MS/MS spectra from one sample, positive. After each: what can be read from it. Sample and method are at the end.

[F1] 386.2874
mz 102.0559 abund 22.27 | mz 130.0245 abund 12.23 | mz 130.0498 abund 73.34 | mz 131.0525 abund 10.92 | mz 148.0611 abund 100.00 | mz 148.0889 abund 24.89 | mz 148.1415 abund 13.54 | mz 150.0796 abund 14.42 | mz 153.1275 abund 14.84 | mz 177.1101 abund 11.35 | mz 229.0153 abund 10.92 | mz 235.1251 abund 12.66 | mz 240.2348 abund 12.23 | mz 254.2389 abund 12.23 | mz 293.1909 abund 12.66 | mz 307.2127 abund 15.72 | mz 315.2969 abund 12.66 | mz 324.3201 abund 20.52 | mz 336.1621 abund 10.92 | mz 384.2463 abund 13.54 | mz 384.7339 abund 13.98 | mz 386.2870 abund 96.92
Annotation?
[M+H]+ of C21H39NO5; a weak lead is N-Palmitoyl glutamic acid, CCCCCCCCCCCCCCCC(=O)NC(CCC(=O)O)C(=O)O or something close to it. Class: Carboxylic acids and derivatives. Confidence 0.58. Retention time: 6.5 min.
Peak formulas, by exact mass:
  386.2870 C21H40NO5+ precursor
  240.2348 C15H30NO+
  153.1275 C10H17O+
  148.0611 C5H10NO4+
  130.0498 C5H8NO3+
  102.0559 C4H8NO2+
Chance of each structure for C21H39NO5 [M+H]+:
  N-Palmitoyl glutamic acid, CCCCCCCCCCCCCCCC(=O)NC(CCC(=O)O)C(=O)O, p=31%
  none of these, p=69%

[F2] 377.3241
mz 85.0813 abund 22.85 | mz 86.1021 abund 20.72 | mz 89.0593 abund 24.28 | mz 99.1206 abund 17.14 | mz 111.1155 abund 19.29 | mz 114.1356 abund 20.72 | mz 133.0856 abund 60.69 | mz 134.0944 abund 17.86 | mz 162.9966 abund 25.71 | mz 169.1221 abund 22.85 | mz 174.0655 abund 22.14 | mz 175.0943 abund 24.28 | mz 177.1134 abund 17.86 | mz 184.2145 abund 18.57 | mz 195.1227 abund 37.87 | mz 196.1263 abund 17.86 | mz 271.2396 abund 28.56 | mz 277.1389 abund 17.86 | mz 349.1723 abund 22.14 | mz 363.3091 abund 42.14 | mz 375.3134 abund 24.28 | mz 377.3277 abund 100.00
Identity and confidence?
Best ion formula, uncertain: C21H45O5+. A better scan would help confirm this. Retention time: 6.7 min.

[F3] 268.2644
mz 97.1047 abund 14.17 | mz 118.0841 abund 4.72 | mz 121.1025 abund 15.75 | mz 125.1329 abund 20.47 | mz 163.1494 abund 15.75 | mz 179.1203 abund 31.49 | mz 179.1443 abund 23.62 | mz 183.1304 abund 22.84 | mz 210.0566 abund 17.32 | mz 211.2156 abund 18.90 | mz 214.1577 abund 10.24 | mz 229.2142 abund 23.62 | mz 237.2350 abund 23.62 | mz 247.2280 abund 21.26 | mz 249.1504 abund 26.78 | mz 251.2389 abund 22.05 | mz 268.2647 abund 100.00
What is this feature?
Precursor loses NH3 to 251.2389. Fragments with one fitting formula: 125.1329 C9H17+. Retention time: 7.0 min.

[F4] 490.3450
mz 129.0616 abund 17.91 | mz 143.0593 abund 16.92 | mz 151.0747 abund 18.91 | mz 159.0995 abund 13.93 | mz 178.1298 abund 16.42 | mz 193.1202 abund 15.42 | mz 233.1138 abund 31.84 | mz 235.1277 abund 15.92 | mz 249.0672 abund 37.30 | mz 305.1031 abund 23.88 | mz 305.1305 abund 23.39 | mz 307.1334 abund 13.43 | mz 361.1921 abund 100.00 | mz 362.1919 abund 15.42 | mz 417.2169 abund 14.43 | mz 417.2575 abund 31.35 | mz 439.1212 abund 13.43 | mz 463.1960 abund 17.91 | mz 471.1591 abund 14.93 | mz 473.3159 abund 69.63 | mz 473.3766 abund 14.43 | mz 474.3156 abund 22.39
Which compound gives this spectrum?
Best ion formula, uncertain: C29H49NO3P+. This ion alone may not settle the call. Retention time: 8.4 min.

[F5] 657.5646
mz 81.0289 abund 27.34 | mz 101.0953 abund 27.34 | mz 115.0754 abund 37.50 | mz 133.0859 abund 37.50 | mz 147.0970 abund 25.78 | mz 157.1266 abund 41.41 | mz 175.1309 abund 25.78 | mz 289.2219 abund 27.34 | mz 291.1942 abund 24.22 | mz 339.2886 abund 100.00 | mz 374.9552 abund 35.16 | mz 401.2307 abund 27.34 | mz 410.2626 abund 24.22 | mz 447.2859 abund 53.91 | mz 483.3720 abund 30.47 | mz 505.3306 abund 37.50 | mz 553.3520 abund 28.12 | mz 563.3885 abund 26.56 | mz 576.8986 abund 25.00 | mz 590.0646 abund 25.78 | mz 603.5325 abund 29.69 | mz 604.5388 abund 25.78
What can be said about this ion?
Precursor loses 3 H2O to 603.5325. Retention time: 8.7 min.

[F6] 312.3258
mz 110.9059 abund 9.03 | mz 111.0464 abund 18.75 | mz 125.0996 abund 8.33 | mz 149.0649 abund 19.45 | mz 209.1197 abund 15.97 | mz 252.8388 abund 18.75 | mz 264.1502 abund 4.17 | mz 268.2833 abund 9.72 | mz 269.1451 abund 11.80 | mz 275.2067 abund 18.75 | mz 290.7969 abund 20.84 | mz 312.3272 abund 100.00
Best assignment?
Best ion formula, uncertain: C20H42NO+. The call may need more than this one scan. Some main peaks are unassigned, so the spectrum may be mixed. Retention time: 8.8 min.

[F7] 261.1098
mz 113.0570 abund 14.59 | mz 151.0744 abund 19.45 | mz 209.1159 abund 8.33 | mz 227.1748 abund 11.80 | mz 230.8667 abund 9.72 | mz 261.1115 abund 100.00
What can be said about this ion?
Best ion formula, uncertain: C13H18NaO4+. Confidence 0.52. Retention time: 9.2 min.
Peak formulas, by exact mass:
  261.1115 C13H18NaO4+ precursor
  113.0570 C4H10NaO2+
Chance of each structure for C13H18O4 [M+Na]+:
  5-(3,4-dimethoxyphenyl)pentanoic acid, COc1ccc(CCCCC(=O)O)cc1OC, p=28%
  none of these, p=72%

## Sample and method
Species: Homo sapiens
Acquired on: maXis
Study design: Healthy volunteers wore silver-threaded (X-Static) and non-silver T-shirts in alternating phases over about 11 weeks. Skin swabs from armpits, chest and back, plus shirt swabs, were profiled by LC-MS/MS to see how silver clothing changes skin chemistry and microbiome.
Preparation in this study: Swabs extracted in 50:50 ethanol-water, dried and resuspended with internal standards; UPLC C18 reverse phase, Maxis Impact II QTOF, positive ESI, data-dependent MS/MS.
Material: skin swab, armpit
Time: Week 12
Clinical group: healthy
Method: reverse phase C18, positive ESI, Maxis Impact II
Title: Lululemon clothes study
Tags: clothes, beauty
